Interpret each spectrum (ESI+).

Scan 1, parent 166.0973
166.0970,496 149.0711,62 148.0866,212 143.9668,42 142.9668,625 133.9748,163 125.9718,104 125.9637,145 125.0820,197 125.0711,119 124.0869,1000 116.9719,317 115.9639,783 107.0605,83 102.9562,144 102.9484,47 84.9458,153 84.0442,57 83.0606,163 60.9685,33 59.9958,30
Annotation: Likely formula C8H11N3O ([M+H]+, ion C8H12N3O+). Some main peaks are unassigned, so the spectrum may be mixed. Retention time: 552 s.

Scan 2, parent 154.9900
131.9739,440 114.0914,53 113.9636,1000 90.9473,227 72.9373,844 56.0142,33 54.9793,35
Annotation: Reads as inorganic or metal-containing ion. (p = 0.80). Retention time: 569 s.

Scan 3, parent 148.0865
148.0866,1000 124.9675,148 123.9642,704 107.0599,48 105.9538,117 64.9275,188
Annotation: Best ion formula, uncertain: C8H10N3+. Some main peaks are unassigned, so the spectrum may be mixed. Retention time: 540 s.

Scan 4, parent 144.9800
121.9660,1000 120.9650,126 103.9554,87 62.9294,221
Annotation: Reads as inorganic or metal-containing ion. (p = 0.80). Retention time: 583 s.

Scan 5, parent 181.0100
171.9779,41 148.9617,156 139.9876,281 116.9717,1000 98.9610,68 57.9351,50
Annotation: Reads as inorganic or metal-containing ion. (p = 0.80). Retention time: 565 s.

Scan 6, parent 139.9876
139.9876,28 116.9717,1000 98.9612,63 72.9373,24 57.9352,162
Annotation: Reads as inorganic or metal-containing ion. (p = 0.80). Retention time: 562 s.

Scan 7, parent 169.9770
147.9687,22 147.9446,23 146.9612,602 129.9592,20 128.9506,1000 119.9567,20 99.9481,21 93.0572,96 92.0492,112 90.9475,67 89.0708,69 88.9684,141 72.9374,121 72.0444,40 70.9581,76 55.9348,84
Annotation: Reads as inorganic or metal-containing ion. (p = 0.80). Retention time: 535 s.

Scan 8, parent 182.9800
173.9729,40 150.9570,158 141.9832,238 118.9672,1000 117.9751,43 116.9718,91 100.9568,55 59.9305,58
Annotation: Reads as inorganic or metal-containing ion. (p = 0.80). Retention time: 551 s.

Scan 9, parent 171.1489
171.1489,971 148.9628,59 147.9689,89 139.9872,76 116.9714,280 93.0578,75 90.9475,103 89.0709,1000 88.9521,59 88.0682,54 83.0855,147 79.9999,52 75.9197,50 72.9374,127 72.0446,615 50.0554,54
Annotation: [M+H]+ of C9H18N2O; best candidate, uncertain: 3-Cyclohexyl-1,1-dimethylurea, CN(C)C(=O)NC1CCCCC1. (p = 0.58). Retention time: 569 s.
Peak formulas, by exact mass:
m/z 171.1489 C9H19N2O+ precursor
m/z 89.0709 C3H9N2O+
m/z 83.0855 C6H11+
m/z 72.0446 C3H6NO+
Ranked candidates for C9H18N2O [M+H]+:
3-Cyclohexyl-1,1-dimethylurea, CN(C)C(=O)NC1CCCCC1, p=58%
other, p=42%

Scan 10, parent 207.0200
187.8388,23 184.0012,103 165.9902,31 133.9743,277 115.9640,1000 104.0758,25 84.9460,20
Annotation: Reads as inorganic or metal-containing ion. This scan alone may not settle the call. (p = 0.78). Retention time: 588 s.

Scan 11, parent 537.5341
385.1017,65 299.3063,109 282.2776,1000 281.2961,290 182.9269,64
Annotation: Likely formula C34H68N2O2 ([M+H]+, ion C34H69N2O2+). Retention time: 546 s.

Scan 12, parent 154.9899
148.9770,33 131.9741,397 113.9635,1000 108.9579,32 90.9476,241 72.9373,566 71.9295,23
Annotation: Reads as inorganic or metal-containing ion. (p = 0.80). Retention time: 539 s.

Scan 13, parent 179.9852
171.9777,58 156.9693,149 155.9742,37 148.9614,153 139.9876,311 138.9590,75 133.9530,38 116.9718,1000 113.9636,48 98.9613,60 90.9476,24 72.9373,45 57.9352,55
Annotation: Reads as iron adduct ion (FeC5H6N3O+). (p = 0.97). Retention time: 558 s.

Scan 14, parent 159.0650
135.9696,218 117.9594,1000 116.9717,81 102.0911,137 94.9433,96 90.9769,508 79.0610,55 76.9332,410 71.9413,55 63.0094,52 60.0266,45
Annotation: Reads as inorganic or metal-containing ion. (p = 0.80). Retention time: 538 s.

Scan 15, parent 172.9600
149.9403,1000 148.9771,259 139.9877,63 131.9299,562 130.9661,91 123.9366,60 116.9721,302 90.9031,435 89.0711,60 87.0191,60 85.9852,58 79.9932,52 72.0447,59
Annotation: Reads as inorganic or metal-containing ion. (p = 0.80). Retention time: 557 s.

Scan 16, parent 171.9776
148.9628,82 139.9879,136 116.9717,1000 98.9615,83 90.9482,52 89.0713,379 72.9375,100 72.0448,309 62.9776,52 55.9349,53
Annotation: No annotation. Retention time: 581 s.

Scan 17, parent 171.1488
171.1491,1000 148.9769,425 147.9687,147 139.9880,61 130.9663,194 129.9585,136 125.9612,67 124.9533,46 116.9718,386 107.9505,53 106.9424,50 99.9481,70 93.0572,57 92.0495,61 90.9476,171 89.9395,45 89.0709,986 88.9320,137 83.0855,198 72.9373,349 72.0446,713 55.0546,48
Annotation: [M+H]+ of C9H18N2O; best candidate, uncertain: 3-Cyclohexyl-1,1-dimethylurea, CN(C)C(=O)NC1CCCCC1. Retention time: 538 s.

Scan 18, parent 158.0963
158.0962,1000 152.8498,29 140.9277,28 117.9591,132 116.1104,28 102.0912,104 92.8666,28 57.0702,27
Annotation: Reads as inorganic or metal-containing ion. This scan alone may not settle the call. (p = 0.78). Retention time: 563 s.

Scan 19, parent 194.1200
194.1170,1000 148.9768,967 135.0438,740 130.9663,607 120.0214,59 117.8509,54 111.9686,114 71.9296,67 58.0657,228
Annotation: Likely formula C11H15NO2 ([M+H]+, ion C11H16NO2+). Retention time: 554 s.

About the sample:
Organism or sample type: Mus musculus
MS platform: Q Exactive
Latitude and longitude as deposited: 42.06 N, 87.67 W
Treatment: BBS (control)
Sleep: ad libitum
Material: stool
Method: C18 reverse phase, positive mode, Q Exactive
Time: post stress
Strain: C57BL/6N
Extract: methanol-water (1:1)
Study: ONR Primary - Stool
Keywords: sleep, GNPS, ONR, Stool, Metabolomics
